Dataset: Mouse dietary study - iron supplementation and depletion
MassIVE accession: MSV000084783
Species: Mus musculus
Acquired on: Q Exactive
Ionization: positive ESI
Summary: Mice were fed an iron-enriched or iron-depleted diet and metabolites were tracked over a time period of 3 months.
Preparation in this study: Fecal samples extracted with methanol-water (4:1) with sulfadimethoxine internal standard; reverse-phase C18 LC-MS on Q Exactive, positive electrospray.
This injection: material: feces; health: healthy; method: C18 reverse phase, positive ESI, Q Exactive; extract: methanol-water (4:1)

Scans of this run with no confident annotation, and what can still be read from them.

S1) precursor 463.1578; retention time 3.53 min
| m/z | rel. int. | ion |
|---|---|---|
| 205.0475 | 61 | C9H10NaO4+ |
| 266.0760 | 12 | C11H15NaO6+• |
| 267.0849 | 2 | C11H16NaO6+ |
| 415.1386 | 2 |  |
| 463.1582 | 100 | precursor |
Call: Tentatively COc1cc(C(O)C(CO)Oc2c(OC)cc(C(O)C(O)CO)cc2OC)ccc1O (C21H28O10, [M+Na]+). Estimated probability 0.60.
Ranked candidates for C21H28O10 [M+Na]+: 0.60 COc1cc(C(O)C(CO)Oc2c(OC)cc(C(O)C(O)CO)cc2OC)ccc1O; 0.40 not listed

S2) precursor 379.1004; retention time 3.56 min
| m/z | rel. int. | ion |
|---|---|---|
| 153.0188 | 18 | C7H5O4+ |
| 185.0425 | 61 | C6H10NaO5+ |
| 217.0479 | 13 | C10H10NaO4+ |
| 244.9966 | 4 |  |
| 263.0080 | 4 |  |
| 273.0253 | 3 | C10H9O9+ |
| 275.8173 | 2 |  |
| 323.1589 | 2 |  |
| 333.9304 | 2 |  |
| 379.1006 | 100 | precursor |
Call: Ion C16H20NaO9+, likely [M+Na]+ of C16H20O9; structure open. Estimated probability 0.86.
Ranked candidates for C16H20O9 [M+Na]+: 0.22 COc1cc(C=CC(=O)O)ccc1OC1OC(CO)C(O)C(O)C1O; 0.06 C=CC1C=C2CC(OC3OC(CO)C(O)C(O)C3O)OC=C2C(=O)O1; 0.05 COc1ccc(C=CC(=O)O)c(OC2OC(CO)C(O)C(O)C2O)c1; 0.67 not listed

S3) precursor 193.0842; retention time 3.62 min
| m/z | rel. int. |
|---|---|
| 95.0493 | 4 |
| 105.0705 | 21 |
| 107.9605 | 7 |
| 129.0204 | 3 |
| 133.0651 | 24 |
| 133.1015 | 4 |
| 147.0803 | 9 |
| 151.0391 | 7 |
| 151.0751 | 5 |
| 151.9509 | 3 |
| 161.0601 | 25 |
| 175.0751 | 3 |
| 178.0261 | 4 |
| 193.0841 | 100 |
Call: Precursor loses H2O to 175.0751, C2H2O to 151.0751. Small ions: 151.0391 C8H7O3+, 95.0493 C6H7O+.

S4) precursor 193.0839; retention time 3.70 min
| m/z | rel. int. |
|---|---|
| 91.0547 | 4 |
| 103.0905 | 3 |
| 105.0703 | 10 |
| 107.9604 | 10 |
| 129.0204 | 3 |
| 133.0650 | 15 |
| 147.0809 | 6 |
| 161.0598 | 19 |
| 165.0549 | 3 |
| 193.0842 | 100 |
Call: Ion formula probably C9H14NaO3+. Another ion of the same compound would help confirm this.

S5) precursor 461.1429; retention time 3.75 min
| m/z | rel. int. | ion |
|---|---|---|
| 90.9776 | 2 |  |
| 191.0317 | 3 |  |
| 205.0475 | 100 | C9H10NaO4+ |
| 251.0524 | 10 |  |
| 256.9063 | 4 |  |
| 266.0767 | 26 | C11H15NaO6+• |
| 267.0851 | 5 | C11H16NaO6+ |
| 324.8934 | 8 |  |
| 373.8742 | 2 |  |
| 393.1160 | 2 |  |
| 394.8119 | 2 |  |
| 431.1313 | 4 |  |
| 461.1423 | 86 | precursor |
Call: Ion C21H26NaO10+, likely [M+Na]+ of C21H26O10; structure open. Estimated probability 0.86.
Ranked candidates for C21H26O10 [M+Na]+: 0.23 COc1cc(C(=O)C(CO)Oc2c(OC)cc(C(O)C(O)CO)cc2OC)ccc1O (in silico); 0.77 not listed

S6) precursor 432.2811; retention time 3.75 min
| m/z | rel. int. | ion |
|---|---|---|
| 87.0448 | 6 | C4H7O2+ |
| 89.0604 | 100 | C4H9O2+ (*CCOCCO) |
| 133.0863 | 68 | C6H13O3+ (*CCOCCOCCO) |
| 161.0598 | 2 |  |
| 177.1122 | 22 | C8H17O4+ (*CCOCCOCCOCCO) |
| 179.0705 | 3 |  |
| 221.1389 | 2 |  |
| 253.1072 | 3 |  |
| 283.1749 | 2 |  |
| 309.3194 | 2 |  |
| 327.2027 | 3 |  |
| 415.2540 | 20 | C18H39O10+ (loss of NH3) |
Call: [M+NH4]+ of C18H38O10, probably Nonaethylene glycol, OCCOCCOCCOCCOCCOCCOCCOCCOCCO. Estimated probability 0.88.
Ranked candidates for C18H38O10 [M+NH4]+: 0.88 Nonaethylene glycol, OCCOCCOCCOCCOCCOCCOCCOCCOCCO; 0.12 not listed

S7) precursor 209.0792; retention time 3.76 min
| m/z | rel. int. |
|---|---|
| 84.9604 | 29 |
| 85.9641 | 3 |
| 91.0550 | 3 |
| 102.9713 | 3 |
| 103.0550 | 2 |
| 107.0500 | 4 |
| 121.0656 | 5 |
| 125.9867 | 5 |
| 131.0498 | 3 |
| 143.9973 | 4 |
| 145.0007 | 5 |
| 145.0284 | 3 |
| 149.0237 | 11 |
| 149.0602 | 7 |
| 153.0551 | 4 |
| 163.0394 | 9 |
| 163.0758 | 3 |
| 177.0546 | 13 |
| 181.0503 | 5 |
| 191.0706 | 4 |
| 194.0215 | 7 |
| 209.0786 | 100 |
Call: Ion formula probably C9H14NaO4+. Another ion of the same compound would help confirm this.

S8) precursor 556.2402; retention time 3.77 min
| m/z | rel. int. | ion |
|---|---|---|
| 85.0292 | 9 | C4H5O2+ |
| 119.0496 | 15 | C8H7O+ |
| 131.0495 | 97 | C9H7O+ |
| 133.0651 | 9 | C9H9O+ |
| 137.0600 | 100 | C8H9O2+ |
| 147.0449 | 13 | C9H7O2+ |
| 151.0755 | 13 | C9H11O2+ |
| 161.0600 | 77 | C10H9O2+ |
| 163.0758 | 58 | C10H11O2+ |
| 175.0755 | 37 | C11H11O2+ |
| 179.0704 | 19 | C10H11O3+ |
| 187.0758 | 51 | C12H11O2+ |
| 189.0917 | 17 | C12H13O2+ |
| 205.0868 | 15 | C12H13O3+ |
| 217.0863 | 24 | C13H13O3+ |
| 263.1066 | 14 | C18H15O2+ |
| 279.1023 | 8 | C18H15O3+ |
| 291.1028 | 28 | C19H15O3+ |
| 309.1131 | 10 |  |
| 311.1284 | 31 |  |
| 323.1276 | 47 |  |
| 341.1389 | 56 |  |
Call: [M+NH4]+ of C26H34O12; a weak lead is COc1cc(C(OC2OC(CO)C(O)C(O)C2O)C(CO)Oc2ccc(C=CCO)cc2OC)ccc1O or something close to it. Estimated probability 0.53.
Ranked candidates for C26H34O12 [M+NH4]+: 0.30 Citrusin A, COc1cc(C=CCO)ccc1OC(CO)C(O)c1ccc(OC2OC(CO)C(O)C(O)C2O)c(OC)c1; 0.13 COc1ccc(C(OC2OC(CO)C(O)C(O)C2O)C(CO)Oc2ccc(C=CCO)cc2OC)cc1O; 0.11 COc1cc(C(OC2OC(CO)C(O)C(O)C2O)C(CO)Oc2ccc(C=CCO)cc2OC)ccc1O; 0.07 COc1cc(C(O)C(CO)Oc2ccc(C=CCOC3OC(CO)C(O)C(O)C3O)cc2OC)ccc1O; 0.07 COc1cc(C(O)C(COC2OC(CO)C(O)C(O)C2O)Oc2ccc(C=CCO)cc2OC)ccc1O; 0.32 not listed

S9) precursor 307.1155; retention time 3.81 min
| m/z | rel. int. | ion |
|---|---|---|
| 202.0604 | 39 | C10H11NaO3+• |
| 234.0862 | 1 |  |
| 275.0892 | 48 | C13H16NaO5+ (loss of CH4O) |
| 307.1157 | 100 | precursor |
Call: Ion formula probably C14H20NaO6+. Estimated probability 0.90.

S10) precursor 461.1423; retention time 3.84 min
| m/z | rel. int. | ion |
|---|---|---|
| 107.0493 | 2 |  |
| 194.9353 | 3 |  |
| 205.0474 | 100 | C9H10NaO4+ |
| 256.9061 | 6 |  |
| 266.0765 | 27 | C11H15NaO6+• |
| 267.0841 | 3 |  |
| 324.8943 | 11 |  |
| 346.3460 | 3 |  |
| 461.1423 | 59 | precursor |
Call: Ion C21H26NaO10+, likely [M+Na]+ of C21H26O10; structure open. Estimated probability 0.86.
Ranked candidates for C21H26O10 [M+Na]+: 0.23 COc1cc(C(=O)C(CO)Oc2c(OC)cc(C(O)C(O)CO)cc2OC)ccc1O (in silico); 0.77 not listed

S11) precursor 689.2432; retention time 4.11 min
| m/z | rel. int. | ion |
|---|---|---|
| 205.0474 | 99 | C9H10NaO4+ |
| 218.0560 | 6 |  |
| 219.0661 | 3 |  |
| 232.0709 | 4 |  |
| 266.0764 | 2 |  |
| 279.0857 | 9 | C12H16NaO6+ |
| 309.2796 | 2 |  |
| 309.3150 | 4 |  |
| 318.2829 | 2 |  |
| 356.7382 | 3 |  |
| 395.8396 | 2 |  |
| 415.1361 | 12 |  |
| 429.1527 | 18 | C21H26NaO8+ |
| 492.1624 | 3 |  |
| 599.2111 | 3 |  |
| 689.2429 | 100 | precursor |
Call: Ion C32H42NaO15+, likely [M+Na]+ of C32H42O15; structure open. Estimated probability 0.81.
Ranked candidates for C32H42O15 [M+Na]+: 0.13 COc1cc(C(O)C(CO)Oc2c(OC)cc(C(O)C(CO)Oc3c(OC)cc(C(O)C(O)CO)cc3OC)cc2OC)ccc1O (in silico); 0.87 not listed

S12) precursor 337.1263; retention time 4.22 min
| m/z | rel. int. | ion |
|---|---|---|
| 232.0710 | 100 | C11H13NaO4+• |
| 305.0999 | 29 | C14H18NaO6+ (loss of CH4O) |
| 337.1263 | 44 | precursor |
Call: Ion C15H22NaO7+, likely [M+Na]+ of C15H22O7; structure open. Estimated probability 0.87.
Ranked candidates for C15H22O7 [M+Na]+: 0.18 COc1cc(C=CCO)cc(OC)c1OC(CO)C(O)CO (in silico); 0.82 not listed

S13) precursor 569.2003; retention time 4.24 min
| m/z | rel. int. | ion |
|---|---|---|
| 175.0369 | 5 | C8H8NaO3+ |
| 193.8839 | 2 |  |
| 205.0475 | 30 | C9H10NaO4+ |
| 219.0632 | 57 | C10H12NaO4+ |
| 219.0834 | 4 |  |
| 514.1833 | 2 |  |
| 522.1498 | 2 |  |
| 569.1981 | 100 | precursor |
Call: Ion formula probably C28H34NaO11+. Estimated probability 0.83.

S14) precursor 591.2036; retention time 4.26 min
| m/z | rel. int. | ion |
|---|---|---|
| 75.0063 | 2 |  |
| 75.0715 | 2 |  |
| 119.9190 | 2 |  |
| 135.0808 | 3 | C9H11O+ |
| 161.0601 | 4 | C10H9O2+ |
| 175.0370 | 8 | C8H8NaO3+ |
| 199.1119 | 2 | C14H15O+ |
| 215.0688 | 3 | C11H12NaO3+ |
| 219.0638 | 7 | C10H12NaO4+ |
| 232.0708 | 24 | C11H13NaO4+• |
| 232.8990 | 2 |  |
| 339.1158 | 2 |  |
| 351.1053 | 22 | C15H20NaO8+ |
| 365.1227 | 17 | C16H22NaO8+ |
| 394.1234 | 3 |  |
| 429.1525 | 11 | C21H26NaO8+ |
| 560.1849 | 2 |  |
| 591.2053 | 100 | precursor |
Call: [M+Na]+ of C27H36O13; a weak lead is Citrusin B, COc1cc(C(O)C(CO)Oc2c(OC)cc(C=CCO)cc2OC)ccc1OC1OC(CO)C(O)C(O)C1O or something close to it. Likely class: Lignan glycosides. Estimated probability 0.58.
Ranked candidates for C27H36O13 [M+Na]+: 0.58 Citrusin B, COc1cc(C(O)C(CO)Oc2c(OC)cc(C=CCO)cc2OC)ccc1OC1OC(CO)C(O)C(O)C1O; 0.42 not listed

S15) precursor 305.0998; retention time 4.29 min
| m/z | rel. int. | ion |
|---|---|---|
| 83.8912 | 2 |  |
| 90.9773 | 20 |  |
| 200.0442 | 3 |  |
| 204.2049 | 2 |  |
| 232.0704 | 36 | C11H13NaO4+• |
| 259.0888 | 2 |  |
| 273.0734 | 33 | C13H14NaO5+ (loss of CH4O) |
| 273.1001 | 3 |  |
| 305.1002 | 100 | precursor |
Call: Ion formula probably C14H18NaO6+. Estimated probability 0.62.
Ranked candidates for C14H18O6 [M+Na]+: 0.15 methyl 2-(4-butanoyl-5-hydroxy-2-methoxyphenoxy)acetate, CCCC(=O)c1cc(OC)c(OCC(=O)OC)cc1O; 0.85 not listed
